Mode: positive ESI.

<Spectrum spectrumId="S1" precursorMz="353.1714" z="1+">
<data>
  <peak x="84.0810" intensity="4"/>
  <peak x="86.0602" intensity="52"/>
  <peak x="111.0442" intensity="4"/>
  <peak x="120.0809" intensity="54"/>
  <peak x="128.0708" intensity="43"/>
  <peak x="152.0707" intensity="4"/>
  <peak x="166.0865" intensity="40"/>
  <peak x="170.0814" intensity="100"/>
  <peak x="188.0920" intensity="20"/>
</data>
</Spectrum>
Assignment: Likely formula C17H24N2O6 ([M+H]+, ion C17H25N2O6+). RT = 0.6 min.
Peak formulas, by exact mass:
m/z 86.0602 C4H8NO+
m/z 111.0442 C6H7O2+
m/z 120.0809 C8H10N+
m/z 128.0708 C6H10NO2+
m/z 152.0707 C8H10NO2+
m/z 166.0865 C9H12NO2+ (loss of C8H13NO4)
m/z 170.0814 C8H12NO3+ (loss of C9H13NO3)
m/z 188.0920 C8H14NO4+ (loss of C9H11NO2)

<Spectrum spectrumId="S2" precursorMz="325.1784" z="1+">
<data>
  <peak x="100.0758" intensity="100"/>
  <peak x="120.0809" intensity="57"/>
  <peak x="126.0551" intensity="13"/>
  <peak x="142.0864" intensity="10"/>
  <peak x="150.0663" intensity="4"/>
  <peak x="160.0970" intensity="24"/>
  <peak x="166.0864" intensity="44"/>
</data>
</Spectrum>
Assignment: Candidate ion formulas, none certain: C13H29N2O5S+ 0.15. Fragments with one fitting formula: 160.0970 C7H14NO3+, 120.0809 C8H10N+, 100.0758 C5H10NO+. RT = 0.6 min

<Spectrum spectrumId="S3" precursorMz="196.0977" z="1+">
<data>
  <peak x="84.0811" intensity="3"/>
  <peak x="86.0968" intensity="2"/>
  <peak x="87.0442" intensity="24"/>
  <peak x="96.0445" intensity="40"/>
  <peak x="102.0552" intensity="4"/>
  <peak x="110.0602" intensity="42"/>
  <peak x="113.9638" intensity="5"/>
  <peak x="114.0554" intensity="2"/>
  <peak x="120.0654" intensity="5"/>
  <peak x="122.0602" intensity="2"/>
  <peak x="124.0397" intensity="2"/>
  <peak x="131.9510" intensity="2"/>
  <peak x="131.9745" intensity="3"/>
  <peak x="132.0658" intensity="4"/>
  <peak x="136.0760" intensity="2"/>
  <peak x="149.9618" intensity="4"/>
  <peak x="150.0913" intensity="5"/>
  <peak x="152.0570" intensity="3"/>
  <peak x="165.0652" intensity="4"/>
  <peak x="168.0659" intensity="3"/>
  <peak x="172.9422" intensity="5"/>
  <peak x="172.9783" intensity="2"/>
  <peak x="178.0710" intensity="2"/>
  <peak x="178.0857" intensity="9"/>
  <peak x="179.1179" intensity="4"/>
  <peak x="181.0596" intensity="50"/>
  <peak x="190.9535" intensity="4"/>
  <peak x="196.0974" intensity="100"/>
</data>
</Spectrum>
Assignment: Best ion formula, uncertain: C10H14NO3+. This spectrum alone may not be enough to confirm it. RT = 0.6 min.
Peak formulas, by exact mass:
m/z 84.0811 C5H10N+ (loss of C5H4O3)
m/z 87.0442 C4H7O2+ (loss of C6H7NO)
m/z 96.0445 C5H6NO+ (loss of C5H8O2)
m/z 102.0552 C4H8NO2+ (loss of C6H6O)
m/z 110.0602 C6H8NO+ (loss of C4H6O2)
m/z 120.0654 C4H10NO3+ (loss of C6H4)
m/z 124.0397 C6H6NO2+ (loss of C4H8O)
m/z 132.0658 C5H10NO3+ (loss of C5H4)
m/z 150.0913 C9H12NO+ (loss of CH2O2)
m/z 168.0659 C8H10NO3+ (loss of C2H4)
m/z 178.0857 C10H12NO2+ (loss of H2O)
m/z 196.0974 C10H14NO3+ precursor

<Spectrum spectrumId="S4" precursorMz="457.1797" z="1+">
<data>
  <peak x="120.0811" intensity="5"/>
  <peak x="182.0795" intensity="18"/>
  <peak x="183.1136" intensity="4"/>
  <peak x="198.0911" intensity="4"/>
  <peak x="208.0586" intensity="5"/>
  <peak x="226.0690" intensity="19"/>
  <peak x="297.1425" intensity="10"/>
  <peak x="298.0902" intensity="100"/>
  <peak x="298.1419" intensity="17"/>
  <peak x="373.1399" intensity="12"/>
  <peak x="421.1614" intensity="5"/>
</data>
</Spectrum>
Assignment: Not annotated. RT = 0.6 min

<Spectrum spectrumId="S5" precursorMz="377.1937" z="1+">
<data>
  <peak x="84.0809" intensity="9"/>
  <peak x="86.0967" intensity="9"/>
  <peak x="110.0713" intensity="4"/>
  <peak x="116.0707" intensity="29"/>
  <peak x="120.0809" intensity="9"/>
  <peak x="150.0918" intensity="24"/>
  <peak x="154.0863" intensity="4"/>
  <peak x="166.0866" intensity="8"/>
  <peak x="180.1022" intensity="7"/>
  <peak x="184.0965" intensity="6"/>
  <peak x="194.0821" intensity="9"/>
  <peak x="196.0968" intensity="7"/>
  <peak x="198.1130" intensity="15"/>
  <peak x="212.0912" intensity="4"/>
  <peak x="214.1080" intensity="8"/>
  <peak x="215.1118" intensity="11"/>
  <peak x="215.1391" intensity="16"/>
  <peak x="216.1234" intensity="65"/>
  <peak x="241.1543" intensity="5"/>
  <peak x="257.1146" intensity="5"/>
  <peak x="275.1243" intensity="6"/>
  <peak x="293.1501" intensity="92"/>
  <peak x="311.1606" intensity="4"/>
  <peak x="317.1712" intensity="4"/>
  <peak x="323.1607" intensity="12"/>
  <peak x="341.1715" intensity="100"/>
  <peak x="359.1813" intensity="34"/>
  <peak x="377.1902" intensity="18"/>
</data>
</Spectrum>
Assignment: Likely formula C16H28N2O8 ([M+H]+, ion C16H29N2O8+). Likely class: Carboxylic acids and derivatives. RT = 0.6 min.
Peak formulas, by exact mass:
m/z 84.0809 C5H10N+
m/z 86.0967 C5H12N+
m/z 116.0707 C5H10NO2+
m/z 120.0809 C8H10N+
m/z 150.0918 C9H12NO+
m/z 154.0863 C8H12NO2+
m/z 166.0866 C9H12NO2+
m/z 180.1022 C10H14NO2+ (loss of C6H15NO6)
m/z 184.0965 C9H14NO3+ (loss of C7H15NO5)
m/z 194.0821 C10H12NO3+ (loss of C6H17NO5)
m/z 196.0968 C10H14NO3+ (loss of C6H15NO5)
m/z 198.1130 C10H16NO3+ (loss of C6H13NO5)
m/z 212.0912 C10H14NO4+ (loss of C6H15NO4)
m/z 214.1080 C10H16NO4+ (loss of C6H13NO4)
m/z 215.1391 C10H19N2O3+ (loss of C6H10O5)
m/z 216.1234 C10H18NO4+ (loss of C6H11NO4)
m/z 241.1543 C12H21N2O3+ (loss of C4H8O5)
m/z 257.1146 C11H17N2O5+ (loss of C5H12O3)
m/z 275.1243 C11H19N2O6+ (loss of C5H10O2)
m/z 293.1501 C15H21N2O4+ (loss of CH8O4)
m/z 311.1606 C15H23N2O5+ (loss of CH6O3)
m/z 317.1712 C14H25N2O6+ (loss of C2H4O2)
m/z 323.1607 C16H23N2O5+ (loss of 3 H2O)
m/z 341.1715 C16H25N2O6+ (loss of 2 H2O)
m/z 359.1813 C16H27N2O7+ (loss of H2O)
m/z 377.1902 C16H29N2O8+ precursor
Possible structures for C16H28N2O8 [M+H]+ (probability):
CC(C)C(NCC(=O)C(O)C(O)C(O)CO)C(=O)N1CCCC1C(=O)O (in silico): 9%
CC(C)C(NCC1(O)OC(CO)C(O)C1O)C(=O)N1CCCC1C(=O)O (in silico): 5%
not listed: 86%

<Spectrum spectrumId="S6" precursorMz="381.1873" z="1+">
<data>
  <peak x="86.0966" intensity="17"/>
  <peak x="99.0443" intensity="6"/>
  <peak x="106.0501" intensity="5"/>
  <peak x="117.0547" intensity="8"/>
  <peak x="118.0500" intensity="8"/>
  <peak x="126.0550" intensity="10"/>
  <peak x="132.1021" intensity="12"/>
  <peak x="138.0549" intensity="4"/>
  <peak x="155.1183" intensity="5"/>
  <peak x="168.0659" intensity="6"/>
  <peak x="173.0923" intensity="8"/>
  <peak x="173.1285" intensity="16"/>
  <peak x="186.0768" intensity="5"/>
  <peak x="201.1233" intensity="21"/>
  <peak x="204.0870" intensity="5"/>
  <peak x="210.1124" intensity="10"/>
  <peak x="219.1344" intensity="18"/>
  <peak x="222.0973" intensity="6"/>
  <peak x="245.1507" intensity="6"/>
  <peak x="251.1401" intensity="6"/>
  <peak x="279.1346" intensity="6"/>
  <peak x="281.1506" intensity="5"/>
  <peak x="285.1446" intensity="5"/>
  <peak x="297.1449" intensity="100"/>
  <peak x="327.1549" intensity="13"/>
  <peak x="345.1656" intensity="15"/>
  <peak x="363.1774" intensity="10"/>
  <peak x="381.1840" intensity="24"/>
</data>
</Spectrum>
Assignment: Likely formula C15H28N2O9 ([M+H]+, ion C15H29N2O9+). Likely class: Carboxylic acids and derivatives. RT = 0.7 min.
Peak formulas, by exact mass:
m/z 86.0966 C5H12N+
m/z 99.0443 C5H7O2+
m/z 106.0501 C3H8NO3+
m/z 117.0547 C5H9O3+
m/z 118.0500 C4H8NO3+
m/z 126.0550 C6H8NO2+
m/z 132.1021 C6H14NO2+
m/z 138.0549 C7H8NO2+
m/z 155.1183 C8H15N2O+
m/z 168.0659 C8H10NO3+
m/z 173.0923 C7H13N2O3+
m/z 173.1285 C8H17N2O2+
m/z 186.0768 C8H12NO4+ (loss of C7H17NO5)
m/z 201.1233 C9H17N2O3+ (loss of C6H12O6)
m/z 204.0870 C8H14NO5+ (loss of C7H15NO4)
m/z 219.1344 C9H19N2O4+ (loss of C6H10O5)
m/z 222.0973 C8H16NO6+ (loss of C7H13NO3)
m/z 245.1507 C11H21N2O4+ (loss of C4H8O5)
m/z 251.1401 C13H19N2O3+ (loss of C2H10O6)
m/z 279.1346 C14H19N2O4+ (loss of CH10O5)
m/z 281.1506 C14H21N2O4+ (loss of CH8O5)
m/z 285.1446 C13H21N2O5+ (loss of C2H8O4)
m/z 297.1449 C14H21N2O5+ (loss of CH8O4)
m/z 327.1549 C15H23N2O6+ (loss of 3 H2O)
m/z 345.1656 C15H25N2O7+ (loss of 2 H2O)
m/z 363.1774 C15H27N2O8+ (loss of H2O)
m/z 381.1840 C15H29N2O9+ precursor

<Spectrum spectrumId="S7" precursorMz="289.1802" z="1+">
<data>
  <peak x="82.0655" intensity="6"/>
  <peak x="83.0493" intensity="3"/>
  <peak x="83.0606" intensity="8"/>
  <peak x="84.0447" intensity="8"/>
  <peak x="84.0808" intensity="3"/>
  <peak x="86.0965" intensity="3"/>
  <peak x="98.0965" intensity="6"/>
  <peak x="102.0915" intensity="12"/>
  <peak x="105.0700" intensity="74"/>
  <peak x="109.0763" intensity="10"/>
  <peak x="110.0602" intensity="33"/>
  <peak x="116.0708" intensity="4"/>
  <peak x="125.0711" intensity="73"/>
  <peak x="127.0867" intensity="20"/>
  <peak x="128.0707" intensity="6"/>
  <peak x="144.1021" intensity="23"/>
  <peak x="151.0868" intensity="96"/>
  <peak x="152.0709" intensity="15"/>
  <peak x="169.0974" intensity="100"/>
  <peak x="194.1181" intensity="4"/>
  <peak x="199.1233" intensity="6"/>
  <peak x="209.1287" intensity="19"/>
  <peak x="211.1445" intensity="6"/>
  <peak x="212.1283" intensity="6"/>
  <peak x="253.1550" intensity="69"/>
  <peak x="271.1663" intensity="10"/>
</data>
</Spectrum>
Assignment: Fragments with one fitting formula: 127.0867 C6H11N2O+, 125.0711 C6H9N2O+, 110.0602 C6H8NO+, 109.0763 C6H9N2+, 105.0700 C8H9+, 102.0915 C5H12NO+, 98.0965 C6H12N+, 84.0447 C4H6NO+, 83.0606 C4H7N2+, 82.0655 C5H8N+. RT = 0.8 min

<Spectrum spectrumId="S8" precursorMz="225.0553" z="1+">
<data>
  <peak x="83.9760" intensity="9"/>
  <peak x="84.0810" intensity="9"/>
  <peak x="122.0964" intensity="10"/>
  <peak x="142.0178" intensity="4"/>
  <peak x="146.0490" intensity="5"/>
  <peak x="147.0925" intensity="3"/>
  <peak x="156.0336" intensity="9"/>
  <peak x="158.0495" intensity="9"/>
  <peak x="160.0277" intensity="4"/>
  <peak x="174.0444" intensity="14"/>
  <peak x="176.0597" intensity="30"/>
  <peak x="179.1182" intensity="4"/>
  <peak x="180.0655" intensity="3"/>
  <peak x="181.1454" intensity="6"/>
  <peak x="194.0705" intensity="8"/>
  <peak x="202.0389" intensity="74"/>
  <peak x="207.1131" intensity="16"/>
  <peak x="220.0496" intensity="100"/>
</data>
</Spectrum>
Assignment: Likely calcium adduct ion: CaC8H13N2O3+. RT = 0.8 min

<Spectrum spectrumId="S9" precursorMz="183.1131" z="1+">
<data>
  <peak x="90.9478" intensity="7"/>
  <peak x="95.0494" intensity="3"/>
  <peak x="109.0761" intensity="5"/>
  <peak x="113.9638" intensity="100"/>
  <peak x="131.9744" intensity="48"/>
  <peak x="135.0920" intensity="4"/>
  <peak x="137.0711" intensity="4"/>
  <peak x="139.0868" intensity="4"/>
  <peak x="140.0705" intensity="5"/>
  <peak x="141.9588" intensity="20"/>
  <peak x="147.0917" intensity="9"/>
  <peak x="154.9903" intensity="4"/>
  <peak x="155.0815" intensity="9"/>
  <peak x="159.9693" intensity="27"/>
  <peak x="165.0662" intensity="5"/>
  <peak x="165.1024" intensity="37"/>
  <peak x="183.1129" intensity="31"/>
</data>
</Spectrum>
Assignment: Ion formula C9H15N2O2+; adduct and structure open. Another ion of the same compound would help confirm this. Some main peaks are unassigned, so the spectrum may be mixed. RT = 0.9 min

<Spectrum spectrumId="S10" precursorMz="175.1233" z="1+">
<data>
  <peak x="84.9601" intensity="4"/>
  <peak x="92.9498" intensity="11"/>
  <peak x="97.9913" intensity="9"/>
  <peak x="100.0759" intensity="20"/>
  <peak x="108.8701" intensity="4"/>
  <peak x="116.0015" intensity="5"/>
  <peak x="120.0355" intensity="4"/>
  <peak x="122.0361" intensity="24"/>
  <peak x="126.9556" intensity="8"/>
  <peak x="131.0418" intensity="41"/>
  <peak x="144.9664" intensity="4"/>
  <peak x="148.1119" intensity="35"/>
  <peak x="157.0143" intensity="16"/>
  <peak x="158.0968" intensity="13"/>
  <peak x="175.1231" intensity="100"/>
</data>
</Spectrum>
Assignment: Ion formula C11H15N2+; adduct and structure open. RT = 0.9 min

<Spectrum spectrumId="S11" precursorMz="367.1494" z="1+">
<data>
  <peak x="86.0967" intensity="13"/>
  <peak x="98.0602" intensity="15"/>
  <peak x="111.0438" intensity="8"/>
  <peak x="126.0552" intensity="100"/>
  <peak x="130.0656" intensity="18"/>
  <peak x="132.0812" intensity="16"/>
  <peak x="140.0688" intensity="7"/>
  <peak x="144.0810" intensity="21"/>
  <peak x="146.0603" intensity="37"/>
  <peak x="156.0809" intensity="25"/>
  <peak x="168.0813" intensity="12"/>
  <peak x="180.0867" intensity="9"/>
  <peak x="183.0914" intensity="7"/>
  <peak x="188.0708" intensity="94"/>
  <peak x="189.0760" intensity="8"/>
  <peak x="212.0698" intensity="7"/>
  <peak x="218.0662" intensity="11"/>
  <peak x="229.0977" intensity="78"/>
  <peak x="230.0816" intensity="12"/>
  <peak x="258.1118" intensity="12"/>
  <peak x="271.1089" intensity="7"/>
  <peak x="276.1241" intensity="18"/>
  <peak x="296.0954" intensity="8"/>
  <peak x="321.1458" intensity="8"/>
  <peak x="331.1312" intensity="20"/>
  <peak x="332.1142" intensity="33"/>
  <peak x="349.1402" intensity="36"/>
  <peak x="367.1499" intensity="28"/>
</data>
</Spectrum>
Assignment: Likely 1-beta-D-Glucopyranosyl-L-tryptophan, NC(Cc1cn(C2OC(CO)C(O)C(O)C2O)c2ccccc12)C(=O)O or a close isomer (C17H22N2O7, [M+H]+). RT = 1.0 min.
Peak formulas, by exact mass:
m/z 86.0967 C5H12N+
m/z 98.0602 C5H8NO+
m/z 111.0438 C6H7O2+
m/z 126.0552 C6H8NO2+
m/z 130.0656 C9H8N+
m/z 132.0812 C9H10N+
m/z 144.0810 C10H10N+
m/z 146.0603 C9H8NO+
m/z 156.0809 C11H10N+
m/z 168.0813 C12H10N+ (loss of C5H13NO7)
m/z 180.0867 C6H14NO5+ (loss of C11H9NO2)
m/z 183.0914 C12H11N2+ (loss of C5H12O7)
m/z 188.0708 C11H10NO2+ (loss of C6H13NO5)
m/z 218.0662 C8H12NO6+ (loss of C9H11NO)
m/z 229.0977 C13H13N2O2+ (loss of C4H10O5)
m/z 230.0816 C13H12NO3+ (loss of C4H11NO4)
m/z 258.1118 C15H16NO3+ (loss of C2H7NO4)
m/z 271.1089 C15H15N2O3+ (loss of C2H8O4)
m/z 276.1241 C15H18NO4+ (loss of C2H5NO3)
m/z 321.1458 C16H21N2O5+ (loss of CH2O2)
m/z 332.1142 C17H18NO6+ (loss of H2O + NH3)
m/z 349.1402 C17H21N2O6+ (loss of H2O)
m/z 367.1499 C17H23N2O7+ precursor
Possible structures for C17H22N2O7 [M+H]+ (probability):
Tryptophan 2-C-mannoside, NC(Cc1c(C2OC(CO)C(O)C(O)C2O)[nH]c2ccccc12)C(=O)O: 30%
1-beta-D-Glucopyranosyl-L-tryptophan, NC(Cc1cn(C2OC(CO)C(O)C(O)C2O)c2ccccc12)C(=O)O: 22%
O=C(O)C1Cc2c([nH]c3ccccc23)C(C(O)C(O)C(O)C(O)CO)N1: 3%
not listed: 45%

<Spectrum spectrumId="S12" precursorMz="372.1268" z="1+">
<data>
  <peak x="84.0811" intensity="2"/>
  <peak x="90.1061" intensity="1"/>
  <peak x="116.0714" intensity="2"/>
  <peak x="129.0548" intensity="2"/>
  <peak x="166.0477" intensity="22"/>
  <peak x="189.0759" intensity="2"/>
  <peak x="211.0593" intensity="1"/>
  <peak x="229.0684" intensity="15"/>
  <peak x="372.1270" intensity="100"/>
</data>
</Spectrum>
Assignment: Candidate ion formulas, none certain: C14H23NNaO9+ 0.83. The first would be C14H23NO9 as [M+Na]+. Under C14H23NNaO9+: peaks explained: 229.0684 C8H14NaO6+, 189.0759 C8H13O5+, 166.0477 C6H9NNaO3+, 129.0548 C6H9O3+, 116.0714 C5H10NO2+, 84.0811 C5H10N+. RT = 1.1 min

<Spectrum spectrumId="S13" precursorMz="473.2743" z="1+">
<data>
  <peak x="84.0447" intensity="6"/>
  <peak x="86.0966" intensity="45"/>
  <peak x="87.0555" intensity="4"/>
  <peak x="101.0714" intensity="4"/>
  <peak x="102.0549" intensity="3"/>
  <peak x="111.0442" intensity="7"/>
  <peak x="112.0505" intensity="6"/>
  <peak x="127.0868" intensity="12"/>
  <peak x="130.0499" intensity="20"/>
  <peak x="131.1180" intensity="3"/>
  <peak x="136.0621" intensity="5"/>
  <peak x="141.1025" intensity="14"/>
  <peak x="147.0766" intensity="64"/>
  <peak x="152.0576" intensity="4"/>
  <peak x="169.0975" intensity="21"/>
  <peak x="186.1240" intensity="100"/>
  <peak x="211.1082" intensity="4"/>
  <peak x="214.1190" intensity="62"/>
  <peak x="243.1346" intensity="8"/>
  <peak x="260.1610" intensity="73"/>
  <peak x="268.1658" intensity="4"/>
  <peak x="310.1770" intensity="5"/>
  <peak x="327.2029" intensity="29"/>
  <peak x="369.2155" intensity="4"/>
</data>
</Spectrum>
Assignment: Best ion formula, uncertain: C20H37N6O7+. Another ion of the same compound would help confirm this. RT = 1.5 min.
Peak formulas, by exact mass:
m/z 84.0447 C4H6NO+
m/z 86.0966 C5H12N+
m/z 101.0714 C4H9N2O+
m/z 111.0442 C6H7O2+
m/z 112.0505 C4H6N3O+
m/z 127.0868 C6H11N2O+
m/z 130.0499 C5H8NO3+
m/z 136.0621 C5H6N5+
m/z 141.1025 C7H13N2O+
m/z 147.0766 C5H11N2O3+
m/z 169.0975 C8H13N2O2+
m/z 186.1240 C8H16N3O2+
m/z 211.1082 C10H15N2O3+
m/z 214.1190 C9H16N3O3+
m/z 260.1610 C11H22N3O4+
m/z 268.1658 C13H22N3O3+
m/z 310.1770 C15H24N3O4+ (loss of C5H13N3O3)
m/z 327.2029 C15H27N4O4+ (loss of C5H10N2O3)

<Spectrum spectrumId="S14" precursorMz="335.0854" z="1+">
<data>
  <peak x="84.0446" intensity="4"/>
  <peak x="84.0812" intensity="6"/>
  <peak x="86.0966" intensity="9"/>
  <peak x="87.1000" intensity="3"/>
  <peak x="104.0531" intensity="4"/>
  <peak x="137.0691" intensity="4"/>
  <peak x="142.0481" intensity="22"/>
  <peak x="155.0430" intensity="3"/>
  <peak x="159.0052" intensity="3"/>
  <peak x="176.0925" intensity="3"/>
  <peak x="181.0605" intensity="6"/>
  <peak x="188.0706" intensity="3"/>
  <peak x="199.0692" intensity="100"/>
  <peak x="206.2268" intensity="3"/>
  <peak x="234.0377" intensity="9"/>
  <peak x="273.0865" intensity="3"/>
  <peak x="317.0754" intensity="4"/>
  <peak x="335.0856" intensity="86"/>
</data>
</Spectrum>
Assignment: [M+Na]+ of C13H16N2O7; a weak lead is CC(O)C(NC(=O)CNC(=O)c1cccc(O)c1O)C(=O)O or something close to it. Likely class: Carboxylic acids and derivatives. RT = 1.5 min.
Peak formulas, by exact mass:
m/z 84.0446 C4H6NO+
m/z 84.0812 C5H10N+
m/z 86.0966 C5H12N+
m/z 137.0691 C5H10N2NaO+ (loss of C8H6O6)
m/z 142.0481 C4H9NNaO3+ (loss of C9H7NO4)
m/z 181.0605 C8H9N2O3+ (loss of C5H7NaO4)
m/z 199.0692 C6H12N2NaO4+ (loss of C7H4O3)
m/z 234.0377 C9H9NNaO5+ (loss of C4H7NO2)
m/z 317.0754 C13H14N2NaO6+ (loss of H2O)
m/z 335.0856 C13H16N2NaO7+ precursor
Possible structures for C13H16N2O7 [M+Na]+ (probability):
CC(O)C(NC(=O)CNC(=O)c1cccc(O)c1O)C(=O)O: 40%
not listed: 60%

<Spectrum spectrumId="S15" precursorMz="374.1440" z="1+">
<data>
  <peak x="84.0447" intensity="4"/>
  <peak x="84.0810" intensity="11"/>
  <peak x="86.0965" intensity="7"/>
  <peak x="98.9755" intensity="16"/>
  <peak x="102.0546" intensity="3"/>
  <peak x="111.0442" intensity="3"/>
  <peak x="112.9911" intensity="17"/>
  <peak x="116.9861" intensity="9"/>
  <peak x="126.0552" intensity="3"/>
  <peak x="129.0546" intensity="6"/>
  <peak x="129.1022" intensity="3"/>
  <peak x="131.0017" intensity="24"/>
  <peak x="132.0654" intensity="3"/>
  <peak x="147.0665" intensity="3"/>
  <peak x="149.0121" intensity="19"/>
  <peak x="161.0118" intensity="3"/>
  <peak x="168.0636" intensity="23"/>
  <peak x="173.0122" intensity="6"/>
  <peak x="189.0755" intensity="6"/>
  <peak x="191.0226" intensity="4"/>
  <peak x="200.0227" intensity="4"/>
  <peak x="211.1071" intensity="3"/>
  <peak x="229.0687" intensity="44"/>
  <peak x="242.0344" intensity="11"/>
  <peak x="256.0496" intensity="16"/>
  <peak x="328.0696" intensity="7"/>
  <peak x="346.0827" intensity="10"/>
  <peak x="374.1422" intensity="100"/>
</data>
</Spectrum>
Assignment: Fragments with one fitting formula: 147.0665 C7H7N4+, 132.0654 C5H10NO3+, 129.1022 C6H13N2O+, 129.0546 C6H9O3+, 126.0552 C6H8NO2+, 111.0442 C6H7O2+, 102.0546 C4H8NO2+, 86.0965 C5H12N+, 84.0810 C5H10N+, 84.0447 C4H6NO+. RT = 1.6 min

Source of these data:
Organism: Bacillus subtilis
Mass spectrometer: Q Exactive
Dataset: Bacillus-Fungus interaction IV
Keywords: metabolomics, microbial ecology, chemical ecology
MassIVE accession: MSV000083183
